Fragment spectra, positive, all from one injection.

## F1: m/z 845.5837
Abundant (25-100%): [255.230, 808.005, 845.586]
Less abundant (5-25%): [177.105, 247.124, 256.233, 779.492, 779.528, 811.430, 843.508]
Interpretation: Tentatively CCCCCCCCCCCCCC(=O)OCCOCCOCCOCCOCCOCCOCCOCCOCCOCCOCCOCCOCCOCCO or a related isomer (C42H84O16, [M+H]+). A better scan would help confirm this. Eluted at 411 s.
Chance of each structure for C42H84O16 [M+H]+: CCCCCCCCCCCCCC(=O)OCCOCCOCCOCCOCCOCCOCCOCCOCCOCCOCCOCCOCCOCCO 0.56; not listed 0.44

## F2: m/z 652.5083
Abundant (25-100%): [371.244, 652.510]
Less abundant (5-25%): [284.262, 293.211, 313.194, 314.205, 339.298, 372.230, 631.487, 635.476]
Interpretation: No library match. Formula: undetermined. Eluted at 541 s.

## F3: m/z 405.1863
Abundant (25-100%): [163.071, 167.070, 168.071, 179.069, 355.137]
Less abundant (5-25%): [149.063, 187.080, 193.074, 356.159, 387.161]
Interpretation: Best ion formula, uncertain: C22H29O7+. A better scan would help confirm this. Much of the strong signal is not assigned to this ion. Eluted at 170 s.

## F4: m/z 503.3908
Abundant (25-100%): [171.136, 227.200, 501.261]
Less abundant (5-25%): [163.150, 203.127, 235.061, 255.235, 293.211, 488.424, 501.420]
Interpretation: Composition C28H55O7+; not identified further. A better scan would help confirm this. Much of the strong signal is not assigned to this ion. Eluted at 506 s.

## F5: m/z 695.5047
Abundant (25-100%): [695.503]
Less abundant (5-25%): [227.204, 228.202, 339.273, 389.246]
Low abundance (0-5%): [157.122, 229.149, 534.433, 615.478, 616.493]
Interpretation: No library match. Formula: undetermined. Eluted at 552 s.

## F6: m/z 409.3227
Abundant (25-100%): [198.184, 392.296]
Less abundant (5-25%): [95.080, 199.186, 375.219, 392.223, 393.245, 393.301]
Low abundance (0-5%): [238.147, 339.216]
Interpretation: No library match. Candidate ion formulas, none certain: C27H41N2O+ (score 0.48, explains 42%). Mass differences fit NH3 to 392.296. Eluted at 283 s.

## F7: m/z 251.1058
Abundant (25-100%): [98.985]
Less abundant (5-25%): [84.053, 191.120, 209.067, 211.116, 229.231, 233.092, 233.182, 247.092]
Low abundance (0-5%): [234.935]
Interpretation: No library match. Candidate ion formulas, none certain: C10H20O5P+ (score 0.09, explains 38%). Eluted at 218 s.

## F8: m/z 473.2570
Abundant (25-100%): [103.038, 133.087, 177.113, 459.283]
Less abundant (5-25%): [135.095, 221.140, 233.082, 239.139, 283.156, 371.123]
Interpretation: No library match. Formula: undetermined. Fragments with one fitting formula: 103.038 C4H7O3+. Eluted at 162 s.

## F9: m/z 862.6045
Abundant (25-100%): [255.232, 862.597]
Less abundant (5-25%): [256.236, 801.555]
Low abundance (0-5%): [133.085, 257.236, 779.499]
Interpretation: Best ion formula, uncertain: C42H88NO16+. This ion alone may not settle the call. Eluted at 411 s.

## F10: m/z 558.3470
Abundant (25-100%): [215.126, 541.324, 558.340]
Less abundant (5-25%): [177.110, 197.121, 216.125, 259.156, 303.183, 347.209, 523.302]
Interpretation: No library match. Formula: undetermined. Mass differences fit NH3 to 541.324. Eluted at 230 s.

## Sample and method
Sample origin: Homo sapiens
Mass spectrometer: maXis
Treatment: decomposition of donor body outdoors
Method: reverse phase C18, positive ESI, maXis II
Clinical group: deceased
Material: skin swab
Extract: 80% methanol
Data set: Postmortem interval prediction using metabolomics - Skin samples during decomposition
